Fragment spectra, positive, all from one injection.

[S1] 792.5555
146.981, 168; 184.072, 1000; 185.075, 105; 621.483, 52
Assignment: Tentative composition C45H79NO8P+. Retention time: 7.9 min.
Fragment ions: 184.072 C5H15NO4P+

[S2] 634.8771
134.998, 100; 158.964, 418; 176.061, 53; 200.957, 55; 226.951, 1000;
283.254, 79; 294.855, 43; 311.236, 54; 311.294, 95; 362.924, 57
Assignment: Likely inorganic or metal-containing ion. Estimated probability 0.80. Retention time: 9.5 min.

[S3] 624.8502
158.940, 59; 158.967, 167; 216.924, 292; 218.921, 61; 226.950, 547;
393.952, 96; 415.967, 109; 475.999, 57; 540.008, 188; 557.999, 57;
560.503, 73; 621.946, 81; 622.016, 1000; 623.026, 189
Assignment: Likely inorganic or metal-containing ion. A better scan would help confirm this. Estimated probability 0.75. Retention time: 9.5 min.

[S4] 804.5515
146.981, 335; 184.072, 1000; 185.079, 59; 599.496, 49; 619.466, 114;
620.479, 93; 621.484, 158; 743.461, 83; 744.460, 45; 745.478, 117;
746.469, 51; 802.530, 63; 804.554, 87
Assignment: Likely the lipid PC 38:7 (C46H78NO8P, [M+H]+). Estimated probability 0.89. Retention time: 7.5 min.
Fragment ions: 184.072 C5H15NO4P+; 185.079 C9H13O4+; 745.478 C43H70O8P+; 746.469 C42H69NO8P+; 804.554 precursor

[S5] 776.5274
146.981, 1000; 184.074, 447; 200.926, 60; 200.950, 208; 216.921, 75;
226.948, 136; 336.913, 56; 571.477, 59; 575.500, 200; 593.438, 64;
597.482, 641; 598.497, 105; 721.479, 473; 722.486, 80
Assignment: Tentative composition C44H75NO8P+. Retention time: 9.1 min.

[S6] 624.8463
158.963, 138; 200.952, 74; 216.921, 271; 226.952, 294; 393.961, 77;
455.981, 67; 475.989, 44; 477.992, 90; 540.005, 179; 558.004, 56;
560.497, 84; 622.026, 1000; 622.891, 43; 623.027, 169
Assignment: Likely inorganic or metal-containing ion. A better scan would help confirm this. Estimated probability 0.78. Retention time: 9.5 min.

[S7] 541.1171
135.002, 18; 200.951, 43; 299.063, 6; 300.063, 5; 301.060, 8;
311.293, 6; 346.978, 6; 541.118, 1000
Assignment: Likely siloxane background ion. A better scan would help confirm this. Estimated probability 0.93. Retention time: 9.3 min.

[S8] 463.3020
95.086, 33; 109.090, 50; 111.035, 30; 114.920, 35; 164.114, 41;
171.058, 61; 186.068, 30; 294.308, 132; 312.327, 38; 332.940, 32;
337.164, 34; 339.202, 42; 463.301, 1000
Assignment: Composition C25H44NaO6+; not identified further. This ion alone may not settle the call. Retention time: 6.5 min.

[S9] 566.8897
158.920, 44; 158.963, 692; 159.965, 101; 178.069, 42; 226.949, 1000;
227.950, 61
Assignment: Reads as salt cluster ion (C8O8F12Na5+). Estimated probability 0.86. Retention time: 9.6 min.

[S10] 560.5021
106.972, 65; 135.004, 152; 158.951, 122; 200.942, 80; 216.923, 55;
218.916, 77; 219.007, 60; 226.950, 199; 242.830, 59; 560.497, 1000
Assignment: Tentative composition C36H66NO3+. A better scan would help confirm this. Retention time: 9.4 min.

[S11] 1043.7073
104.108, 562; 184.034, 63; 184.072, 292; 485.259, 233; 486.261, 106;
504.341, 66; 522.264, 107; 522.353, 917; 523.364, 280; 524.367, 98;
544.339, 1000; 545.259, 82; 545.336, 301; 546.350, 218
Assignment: Composition C52H105N2O14P2+; not identified further. Some main peaks are unassigned, so the spectrum may be mixed. Retention time: 6.1 min.

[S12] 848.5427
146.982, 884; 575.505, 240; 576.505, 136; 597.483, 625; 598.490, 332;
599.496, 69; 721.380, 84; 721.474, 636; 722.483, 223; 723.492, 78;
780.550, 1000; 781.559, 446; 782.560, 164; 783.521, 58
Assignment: Tentative composition C45H80NNaO10P+. This ion alone may not settle the call. Estimated probability 0.69. Retention time: 8.7 min.
Fragment ions: 146.982 C2H5NaO4P+

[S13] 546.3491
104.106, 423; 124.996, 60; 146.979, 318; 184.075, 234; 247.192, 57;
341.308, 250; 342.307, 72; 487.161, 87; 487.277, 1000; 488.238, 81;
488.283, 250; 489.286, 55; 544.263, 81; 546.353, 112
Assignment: Tentatively the lipid LPC 18:0 (C26H54NO7P, [M+Na]+). Estimated probability 0.52. Retention time: 6.5 min.
Fragment ions: 104.106 C5H14NO+; 487.277 C23H45NaO7P+; 546.353 precursor

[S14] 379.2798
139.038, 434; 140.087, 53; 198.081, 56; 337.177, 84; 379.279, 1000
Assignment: Composition C21H40NaO4+; not identified further. This ion alone may not settle the call. Retention time: 7.3 min.

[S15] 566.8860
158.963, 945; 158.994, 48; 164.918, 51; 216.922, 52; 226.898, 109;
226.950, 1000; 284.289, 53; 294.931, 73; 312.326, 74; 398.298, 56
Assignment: Reads as salt cluster ion (C8O8F12Na5+). Estimated probability 0.86. Retention time: 9.5 min.

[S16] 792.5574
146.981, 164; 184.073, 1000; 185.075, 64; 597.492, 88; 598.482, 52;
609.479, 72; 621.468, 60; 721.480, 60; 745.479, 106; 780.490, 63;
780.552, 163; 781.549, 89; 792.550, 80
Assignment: Tentative composition C45H79NO8P+. Retention time: 8.1 min.
Fragment ions: 184.073 C5H15NO4P+; 597.492 C39H65O4+; 721.480 C41H70O8P+; 792.550 precursor

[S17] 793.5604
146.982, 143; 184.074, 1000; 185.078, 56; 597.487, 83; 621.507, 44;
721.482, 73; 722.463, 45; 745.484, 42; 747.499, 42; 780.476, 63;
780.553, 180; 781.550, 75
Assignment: Tentatively the lipid PE 40:6 (C45H78NO8P, [M+H]+). What was isolated is the M+1 isotope of that ion. Estimated probability 0.61. Retention time: 8.4 min.

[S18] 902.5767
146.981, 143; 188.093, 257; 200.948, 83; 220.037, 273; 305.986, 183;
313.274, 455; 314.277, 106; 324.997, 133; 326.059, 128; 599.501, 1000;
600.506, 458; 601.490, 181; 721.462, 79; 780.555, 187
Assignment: Tentative composition C47H85NO13P+. Estimated probability 0.76. Retention time: 8.7 min.
Fragment ions: 188.093 C8H14NO4+; 313.274 C19H37O3+

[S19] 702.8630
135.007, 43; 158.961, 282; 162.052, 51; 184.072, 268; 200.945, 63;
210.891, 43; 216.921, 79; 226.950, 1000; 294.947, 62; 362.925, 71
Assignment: Reads as salt cluster ion (C7H14O21P2Na9+). A better scan would help confirm this. Estimated probability 0.67. Retention time: 9.6 min.

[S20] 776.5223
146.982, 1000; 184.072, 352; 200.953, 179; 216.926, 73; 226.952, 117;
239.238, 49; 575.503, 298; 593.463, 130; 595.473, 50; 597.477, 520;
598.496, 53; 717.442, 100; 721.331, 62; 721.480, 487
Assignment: Tentative composition C44H75NO8P+. Estimated probability 0.59. Retention time: 9.1 min.
Fragment ions: 184.072 C5H15NO4P+; 239.238 C16H31O+; 575.503 C37H67O4+; 717.442 C41H66O8P+; 721.480 C41H70O8P+

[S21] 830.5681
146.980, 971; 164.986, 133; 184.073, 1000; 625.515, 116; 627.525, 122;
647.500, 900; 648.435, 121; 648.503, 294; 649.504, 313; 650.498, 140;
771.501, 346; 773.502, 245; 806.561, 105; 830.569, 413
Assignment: Tentative composition C46H82NNaO8P+. Estimated probability 0.59. Retention time: 8.7 min.
Fragment ions: 146.980 C2H5NaO4P+; 773.502 C43H75NaO8P+; 830.569 precursor

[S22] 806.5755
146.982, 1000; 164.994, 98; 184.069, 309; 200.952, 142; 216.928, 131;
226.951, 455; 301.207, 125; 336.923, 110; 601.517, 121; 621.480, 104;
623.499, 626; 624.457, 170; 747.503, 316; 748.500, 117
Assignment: Tentative composition C46H81NO8P+. Retention time: 9.3 min.

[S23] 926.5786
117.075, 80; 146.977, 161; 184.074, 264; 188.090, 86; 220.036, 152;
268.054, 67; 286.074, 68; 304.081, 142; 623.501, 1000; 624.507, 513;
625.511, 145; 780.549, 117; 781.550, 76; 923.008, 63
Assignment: Tentative composition C49H85NO13P+. A better scan would help confirm this. Estimated probability 0.71. Retention time: 8.6 min.
Fragment ions: 188.090 C8H14NO4+; 220.036 C7H11NO5P+; 286.074 C8H16NO10+

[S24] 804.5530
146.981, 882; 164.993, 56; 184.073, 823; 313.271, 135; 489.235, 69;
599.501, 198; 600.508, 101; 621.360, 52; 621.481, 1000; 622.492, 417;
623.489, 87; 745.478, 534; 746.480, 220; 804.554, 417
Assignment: Tentatively the lipid PC 36:4 (C44H80NO8P, [M+Na]+). Estimated probability 0.60. Retention time: 7.9 min.
Fragment ions: 146.981 C2H5NaO4P+; 313.271 C19H37O3+; 489.235 C25H39NaO6P+; 745.478 C41H71NaO8P+; 804.554 precursor

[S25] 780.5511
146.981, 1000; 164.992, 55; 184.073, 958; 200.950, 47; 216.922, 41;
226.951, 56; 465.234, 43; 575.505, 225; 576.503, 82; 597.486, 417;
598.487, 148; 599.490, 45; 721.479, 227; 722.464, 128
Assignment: Tentative composition C42H80NNaO8P+. Likely class: Glycerophospholipids. Estimated probability 0.62. Retention time: 9.2 min.
Fragment ions: 146.981 C2H5NaO4P+; 164.992 C2H7NaO5P+; 465.234 C23H39NaO6P+; 721.479 C39H71NaO8P+; 722.464 C38H70NNaO8P+

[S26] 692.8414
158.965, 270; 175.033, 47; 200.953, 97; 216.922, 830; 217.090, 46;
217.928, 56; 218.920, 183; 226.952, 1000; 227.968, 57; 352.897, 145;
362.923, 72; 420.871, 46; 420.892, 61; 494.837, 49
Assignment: Likely inorganic or metal-containing ion. Estimated probability 0.80. Retention time: 9.6 min.

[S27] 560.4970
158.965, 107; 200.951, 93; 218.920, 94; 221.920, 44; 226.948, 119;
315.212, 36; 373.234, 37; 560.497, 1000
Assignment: Likely inorganic or metal-containing ion. Estimated probability 0.80. Retention time: 9.4 min.

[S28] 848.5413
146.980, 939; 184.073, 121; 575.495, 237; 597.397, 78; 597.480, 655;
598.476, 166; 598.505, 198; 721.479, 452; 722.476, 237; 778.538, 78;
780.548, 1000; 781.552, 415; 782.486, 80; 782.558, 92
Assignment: Tentative composition C45H80NNaO10P+. This ion alone may not settle the call. Estimated probability 0.69. Retention time: 8.1 min.
Fragment ions: 146.980 C2H5NaO4P+

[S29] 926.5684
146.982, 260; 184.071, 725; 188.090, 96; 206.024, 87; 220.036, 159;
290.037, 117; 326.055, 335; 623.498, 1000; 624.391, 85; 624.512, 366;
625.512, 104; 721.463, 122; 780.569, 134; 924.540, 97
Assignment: C49H85NO13P+; most likely C49H84NO13P as [M+H]+. No structure assigned. A better scan would help confirm this. Estimated probability 0.73. Retention time: 8.6 min.
Chance of each structure for C49H84NO13P [M+H]+: CCC=CCC=CCC=CCC=CCC=CCC=CCCC(=O)OC(COC(=O)CCCCCCCCCCCCCCC)COP(=O)(O)OCCNCC1(O)OCC(O)C(O)C1O: 0.40; none of these: 0.60
Fragment ions: 184.071 C5H15NO4P+; 188.090 C8H14NO4+; 220.036 C7H11NO5P+; 326.055 C17H13NO4P+; 624.512 C37H71NO4P+; 721.463 C37H70O11P+

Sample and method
Source given for the study: animalia
Mass spectrometer: maXis
Preparation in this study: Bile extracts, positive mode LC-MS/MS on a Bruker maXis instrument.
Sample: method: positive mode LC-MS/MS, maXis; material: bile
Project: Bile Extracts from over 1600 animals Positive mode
